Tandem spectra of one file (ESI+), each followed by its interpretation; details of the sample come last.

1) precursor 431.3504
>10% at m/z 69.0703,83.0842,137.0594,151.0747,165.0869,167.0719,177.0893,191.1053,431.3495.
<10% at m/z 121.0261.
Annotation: Ion formula probably C28H47O3+. Eluted at 21.1 min.
Peak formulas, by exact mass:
- 69.0703: C5H9+
- 137.0594: C8H9O2+
- 151.0747: C9H11O2+
- 191.1053: C12H15O2+
- 431.3495: C28H47O3+ precursor

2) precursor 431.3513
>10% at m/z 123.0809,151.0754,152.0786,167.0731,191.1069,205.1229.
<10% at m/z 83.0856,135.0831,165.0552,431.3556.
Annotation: Ion formula probably C28H47O3+. A better scan would help confirm this. Eluted at 21.1 min.
Peak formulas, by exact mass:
- 83.0856: C6H11+
- 123.0809: C8H11O+
- 151.0754: C9H11O2+
- 165.0552: C9H9O3+
- 191.1069: C12H15O2+
- 205.1229: C13H17O2+
- 431.3556: C28H47O3+ precursor

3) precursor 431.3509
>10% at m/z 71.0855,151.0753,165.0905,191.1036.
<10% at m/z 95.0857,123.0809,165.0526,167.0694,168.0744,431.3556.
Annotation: Ion formula probably C28H47O3+. Eluted at 21.1 min.
Peak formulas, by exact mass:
- 71.0855: C5H11+
- 95.0857: C7H11+
- 123.0809: C8H11O+
- 151.0753: C9H11O2+
- 165.0905: C10H13O2+
- 167.0694: C9H11O3+
- 431.3556: C28H47O3+ precursor

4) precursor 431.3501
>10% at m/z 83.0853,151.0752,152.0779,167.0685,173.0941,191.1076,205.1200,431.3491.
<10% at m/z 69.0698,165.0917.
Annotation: Ion formula probably C28H47O3+. Eluted at 21.1 min.
Peak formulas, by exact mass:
- 69.0698: C5H9+
- 83.0853: C6H11+
- 151.0752: C9H11O2+
- 431.3491: C28H47O3+ precursor

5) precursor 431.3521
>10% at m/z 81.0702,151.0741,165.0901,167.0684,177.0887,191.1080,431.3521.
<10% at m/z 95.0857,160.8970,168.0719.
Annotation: Ion formula probably C28H47O3+. A better scan would help confirm this. Eluted at 21.1 min.
Peak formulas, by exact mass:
- 81.0702: C6H9+
- 95.0857: C7H11+
- 151.0741: C9H11O2+
- 165.0901: C10H13O2+
- 431.3521: C28H47O3+ precursor

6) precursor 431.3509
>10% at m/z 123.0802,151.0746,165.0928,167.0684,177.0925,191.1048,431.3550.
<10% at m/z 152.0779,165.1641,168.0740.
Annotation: Ion formula probably C28H47O3+. Eluted at 21.2 min.
Peak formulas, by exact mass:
- 123.0802: C8H11O+
- 151.0746: C9H11O2+
- 165.1641: C12H21+
- 431.3550: C28H47O3+ precursor

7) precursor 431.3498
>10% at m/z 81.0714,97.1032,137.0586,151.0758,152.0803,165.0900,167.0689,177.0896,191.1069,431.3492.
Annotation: Ion formula probably C28H47O3+. Eluted at 21.2 min.
Peak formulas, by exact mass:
- 137.0586: C8H9O2+
- 151.0758: C9H11O2+
- 165.0900: C10H13O2+
- 191.1069: C12H15O2+
- 431.3492: C28H47O3+ precursor

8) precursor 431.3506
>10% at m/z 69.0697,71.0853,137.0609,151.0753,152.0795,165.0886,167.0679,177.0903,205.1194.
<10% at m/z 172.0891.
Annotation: Ion formula probably C28H47O3+. Eluted at 21.2 min.
Peak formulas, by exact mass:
- 69.0697: C5H9+
- 71.0853: C5H11+
- 151.0753: C9H11O2+
- 177.0903: C11H13O2+

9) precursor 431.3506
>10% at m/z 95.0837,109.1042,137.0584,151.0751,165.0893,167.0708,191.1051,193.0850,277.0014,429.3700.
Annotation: Ion formula probably C28H47O3+. Eluted at 21.2 min.
Peak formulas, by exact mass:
- 137.0584: C8H9O2+
- 151.0751: C9H11O2+
- 167.0708: C9H11O3+
- 193.0850: C11H13O3+

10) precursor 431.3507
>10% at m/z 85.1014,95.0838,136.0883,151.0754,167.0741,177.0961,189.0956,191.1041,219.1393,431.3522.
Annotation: Ion formula probably C28H47O3+. Eluted at 21.2 min.
Peak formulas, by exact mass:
- 85.1014: C6H13+
- 136.0883: C9H12O+•
- 151.0754: C9H11O2+
- 431.3522: C28H47O3+ precursor

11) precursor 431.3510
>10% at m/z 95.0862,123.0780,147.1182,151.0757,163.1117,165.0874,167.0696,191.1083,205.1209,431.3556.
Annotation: Ion formula probably C28H47O3+. Eluted at 21.2 min.
Peak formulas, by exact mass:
- 95.0862: C7H11+
- 151.0757: C9H11O2+
- 163.1117: C11H15O+
- 167.0696: C9H11O3+
- 205.1209: C13H17O2+
- 431.3556: C28H47O3+ precursor

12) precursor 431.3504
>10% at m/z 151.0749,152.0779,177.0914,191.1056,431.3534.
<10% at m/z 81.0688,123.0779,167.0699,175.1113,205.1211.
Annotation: Ion formula probably C28H47O3+. Eluted at 21.3 min.
Ranked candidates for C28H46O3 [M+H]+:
- 0.13 Cc1c(O)cc2c(c1C)OC(C)(CCCC(C)CCCC(C)CCCC(C)C=O)CC2 (in silico)
- 0.04 Cc1c(O)cc2c(c1C)OC(C)(CCCC(C)CCCC(C)CCC1OC1(C)C)CC2 (in silico)
- 0.83 none of these
Peak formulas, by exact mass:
- 81.0688: C6H9+
- 151.0749: C9H11O2+
- 167.0699: C9H11O3+
- 175.1113: C12H15O+
- 177.0914: C11H13O2+
- 191.1056: C12H15O2+
- 205.1211: C13H17O2+
- 431.3534: C28H47O3+ precursor

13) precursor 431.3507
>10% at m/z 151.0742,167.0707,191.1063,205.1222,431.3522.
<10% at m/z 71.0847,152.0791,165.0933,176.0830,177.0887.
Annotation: Ion formula probably C28H47O3+. Eluted at 21.3 min.
Ranked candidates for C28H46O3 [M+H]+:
- 0.13 Cc1c(O)cc2c(c1C)OC(C)(CCCC(C)CCCC(C)CCCC(C)C=O)CC2 (in silico)
- 0.04 Cc1c(O)cc2c(c1C)OC(C)(CCCC(C)CCCC(C)CCC1OC1(C)C)CC2 (in silico)
- 0.83 none of these
Peak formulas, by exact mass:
- 71.0847: C5H11+
- 151.0742: C9H11O2+
- 167.0707: C9H11O3+
- 191.1063: C12H15O2+
- 205.1222: C13H17O2+
- 431.3522: C28H47O3+ precursor

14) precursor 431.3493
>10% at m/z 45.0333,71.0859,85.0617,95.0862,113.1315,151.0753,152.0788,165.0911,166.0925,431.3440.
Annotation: Ion formula probably C28H47O3+. A better scan would help confirm this. Eluted at 21.4 min.
Peak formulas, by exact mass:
- 45.0333: C2H5O+
- 71.0859: C5H11+
- 95.0862: C7H11+
- 113.1315: C8H17+
- 151.0753: C9H11O2+
- 165.0911: C10H13O2+

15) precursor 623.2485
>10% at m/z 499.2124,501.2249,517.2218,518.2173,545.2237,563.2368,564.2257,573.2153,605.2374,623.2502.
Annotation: Ion formula probably C35H35N4O7+. Class: Tetrapyrroles and derivatives. Eluted at 21.6 min.
Peak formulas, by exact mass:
- 499.2124: C32H27N4O2+ (C3H8O5 lost)
- 518.2173: C30H32NO7+ (C5H3N3 lost)
- 564.2257: C34H32N2O6+•
- 605.2374: C35H33N4O6+ (H2O lost)
- 623.2502: C35H35N4O7+ precursor

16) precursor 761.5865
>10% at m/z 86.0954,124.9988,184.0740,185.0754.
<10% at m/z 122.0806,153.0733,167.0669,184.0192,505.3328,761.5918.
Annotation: Composition C42H83NO8P+; not identified further. What was isolated is the M+1 isotope of that ion. Eluted at 21.7 min.

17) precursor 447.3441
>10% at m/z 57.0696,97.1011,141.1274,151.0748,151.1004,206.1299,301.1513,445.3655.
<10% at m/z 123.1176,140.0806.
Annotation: Likely formula C28H46O4 ([M+H]+, ion C28H47O4+). A better scan would help confirm this. Eluted at 21.8 min.
Ranked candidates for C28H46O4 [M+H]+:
- 0.11 13'-Carboxy-gamma-tocopherol, Cc1c(O)cc2c(c1C)OC(C)(CCCC(C)CCCC(C)CCCC(C)C(=O)O)CC2
- 0.89 none of these
Peak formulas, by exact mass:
- 57.0696: C4H9+
- 97.1011: C7H13+
- 123.1176: C9H15+
- 141.1274: C9H17O+
- 151.0748: C9H11O2+
- 206.1299: C13H18O2+•

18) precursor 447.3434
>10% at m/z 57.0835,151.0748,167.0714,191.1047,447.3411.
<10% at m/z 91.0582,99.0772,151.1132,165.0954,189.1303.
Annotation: Likely formula C28H46O4 ([M+H]+, ion C28H47O4+). A better scan would help confirm this. Eluted at 21.8 min.
Ranked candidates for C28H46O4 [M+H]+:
- 0.25 13'-Carboxy-gamma-tocopherol, Cc1c(O)cc2c(c1C)OC(C)(CCCC(C)CCCC(C)CCCC(C)C(=O)O)CC2
- 0.04 COc1cc(C)c2c(c1)CCC(C)(CCCC(C)CCCC(C)CCCC(C)C(=O)O)O2
- 0.71 none of these
Peak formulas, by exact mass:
- 151.0748: C9H11O2+
- 447.3411: C28H47O4+ precursor

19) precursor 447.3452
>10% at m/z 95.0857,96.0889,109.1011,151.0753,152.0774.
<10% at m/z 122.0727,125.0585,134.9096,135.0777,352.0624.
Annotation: Likely formula C28H46O4 ([M+H]+, ion C28H47O4+). Eluted at 21.9 min.
Ranked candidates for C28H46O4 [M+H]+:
- 0.31 13'-Carboxy-gamma-tocopherol, Cc1c(O)cc2c(c1C)OC(C)(CCCC(C)CCCC(C)CCCC(C)C(=O)O)CC2
- 0.05 COc1cc(C)c2c(c1)CCC(C)(CCCC(C)CCCC(C)CCCC(C)C(=O)O)O2
- 0.64 none of these
Peak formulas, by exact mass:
- 95.0857: C7H11+
- 109.1011: C8H13+
- 125.0585: C7H9O2+
- 151.0753: C9H11O2+

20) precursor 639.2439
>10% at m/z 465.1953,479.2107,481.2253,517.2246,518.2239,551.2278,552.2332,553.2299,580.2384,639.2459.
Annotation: Ion formula probably C35H35N4O8+. A better scan would help confirm this. Eluted at 22.0 min.

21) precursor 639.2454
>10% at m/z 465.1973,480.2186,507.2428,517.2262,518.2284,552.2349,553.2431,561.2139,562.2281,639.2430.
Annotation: Ion formula probably C35H35N4O8+. A better scan would help confirm this. Eluted at 22.0 min.

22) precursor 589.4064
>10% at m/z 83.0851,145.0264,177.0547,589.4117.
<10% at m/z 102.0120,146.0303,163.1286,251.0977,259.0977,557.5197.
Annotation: Ion formula probably C35H57O7+. A better scan would help confirm this. Eluted at 22.1 min.
Ranked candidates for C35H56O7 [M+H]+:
- 0.30 COc1cc(C=CC(=O)OCC2COC(=O)CCCCCCCCCCCCCCCCCCCCCO2)ccc1O
- 0.70 none of these
Peak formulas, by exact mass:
- 83.0851: C6H11+
- 177.0547: C10H9O3+
- 589.4117: C35H57O7+ precursor

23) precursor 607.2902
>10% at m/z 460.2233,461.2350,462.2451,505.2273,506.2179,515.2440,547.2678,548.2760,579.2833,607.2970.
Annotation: Neutral losses: C6H10O4 to 461.2350. Eluted at 22.2 min.

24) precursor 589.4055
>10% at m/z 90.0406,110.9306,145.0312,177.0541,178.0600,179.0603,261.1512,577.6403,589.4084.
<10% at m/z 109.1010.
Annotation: Fragments with one fitting formula: 109.1010 C8H13+. Eluted at 22.2 min.

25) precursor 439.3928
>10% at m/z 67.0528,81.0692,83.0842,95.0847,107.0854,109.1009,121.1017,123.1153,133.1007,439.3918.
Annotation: Ion formula probably C31H51O+. Eluted at 22.7 min.

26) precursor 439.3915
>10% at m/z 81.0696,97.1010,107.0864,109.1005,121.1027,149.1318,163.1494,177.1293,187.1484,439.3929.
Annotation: Composition C31H51O+; not identified further. Eluted at 22.7 min.

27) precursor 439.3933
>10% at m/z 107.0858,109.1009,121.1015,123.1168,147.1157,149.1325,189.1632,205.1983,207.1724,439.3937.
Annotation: Ion formula probably C31H51O+. A better scan would help confirm this. Eluted at 22.7 min.
Peak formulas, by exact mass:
- 107.0858: C8H11+
- 109.1009: C8H13+
- 121.1015: C9H13+
- 123.1168: C9H15+
- 147.1157: C11H15+
- 149.1325: C11H17+
- 189.1632: C14H21+
- 439.3937: C31H51O+ precursor

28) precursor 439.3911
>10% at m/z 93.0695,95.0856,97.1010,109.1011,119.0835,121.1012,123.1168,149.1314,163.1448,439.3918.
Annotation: Ion formula probably C31H51O+. Eluted at 22.8 min.
Ranked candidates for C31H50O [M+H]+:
- 0.06 C=C(C)C(C)C=CC(C)C1CCC2(C)C3CCC4C(C)(C)C(O)CCC45CC35CCC12C
- 0.03 C=C(CCC(C)C1CCC2(C)C3CCC4C(C)(C)C(=O)CCC45CC35CCC12C)C(C)C
- 0.03 C=C(C)CC=CCC(C)C1CCC2(C)C3CCC4C(C)(C)C(O)CCC45CC35CCC12C
- 0.88 none of these
Peak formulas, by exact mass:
- 93.0695: C7H9+
- 95.0856: C7H11+
- 97.1010: C7H13+
- 109.1011: C8H13+
- 121.1012: C9H13+
- 123.1168: C9H15+
- 149.1314: C11H17+
- 439.3918: C31H51O+ precursor

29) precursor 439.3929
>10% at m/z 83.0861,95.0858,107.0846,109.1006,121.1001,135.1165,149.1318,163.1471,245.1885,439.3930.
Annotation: Ion formula probably C31H51O+. Eluted at 22.8 min.
Peak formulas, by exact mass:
- 83.0861: C6H11+
- 95.0858: C7H11+
- 107.0846: C8H11+
- 109.1006: C8H13+
- 121.1001: C9H13+
- 135.1165: C10H15+
- 149.1318: C11H17+
- 163.1471: C12H19+
- 245.1885: C17H25O+ (C14H26 lost)
- 439.3930: C31H51O+ precursor

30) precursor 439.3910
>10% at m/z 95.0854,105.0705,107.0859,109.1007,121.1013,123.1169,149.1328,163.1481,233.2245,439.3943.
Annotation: Composition C31H51O+; not identified further. A better scan would help confirm this. Eluted at 22.8 min.
Peak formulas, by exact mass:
- 95.0854: C7H11+
- 105.0705: C8H9+
- 107.0859: C8H11+
- 109.1007: C8H13+
- 121.1013: C9H13+
- 123.1169: C9H15+
- 149.1328: C11H17+
- 163.1481: C12H19+
- 439.3943: C31H51O+ precursor

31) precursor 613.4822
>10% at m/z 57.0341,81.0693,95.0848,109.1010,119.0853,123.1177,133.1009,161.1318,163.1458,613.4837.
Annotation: Ion formula probably C39H65O5+. Eluted at 22.8 min.

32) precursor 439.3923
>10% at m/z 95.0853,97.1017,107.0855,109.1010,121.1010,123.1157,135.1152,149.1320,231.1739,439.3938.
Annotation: Ion formula probably C31H51O+. Eluted at 22.8 min.
Peak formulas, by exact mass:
- 95.0853: C7H11+
- 97.1017: C7H13+
- 107.0855: C8H11+
- 109.1010: C8H13+
- 121.1010: C9H13+
- 123.1157: C9H15+
- 149.1320: C11H17+
- 231.1739: C16H23O+
- 439.3938: C31H51O+ precursor

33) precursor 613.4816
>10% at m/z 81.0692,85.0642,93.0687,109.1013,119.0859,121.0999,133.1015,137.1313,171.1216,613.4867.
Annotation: Fragments with one fitting formula: 133.1015 C10H13+, 109.1013 C8H13+, 85.0642 C5H9O+, 81.0692 C6H9+. Eluted at 22.8 min.

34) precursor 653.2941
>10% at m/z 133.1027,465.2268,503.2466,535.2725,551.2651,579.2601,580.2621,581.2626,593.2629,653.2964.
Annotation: Likely formula C37H40N4O7 ([M+H]+, ion C37H41N4O7+). A better scan would help confirm this. Eluted at 22.8 min.
Peak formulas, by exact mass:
- 535.2725: C35H37NO4+•
- 551.2651: C33H35N4O4+ (C4H6O3 lost)
- 579.2601: C34H35N4O5+ (C3H6O2 lost)
- 593.2629: C36H37N2O6+ (CH4N2O lost)
- 653.2964: C37H41N4O7+ precursor

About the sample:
MS platform: Bruker Daltonics maXis series
Method: concentrated injection, positive mode
Run type: pooled QC
Project: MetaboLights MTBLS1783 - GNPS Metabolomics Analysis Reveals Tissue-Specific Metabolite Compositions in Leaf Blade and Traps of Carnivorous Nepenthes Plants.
Tags: GNPS Metabolomics MetaboLights
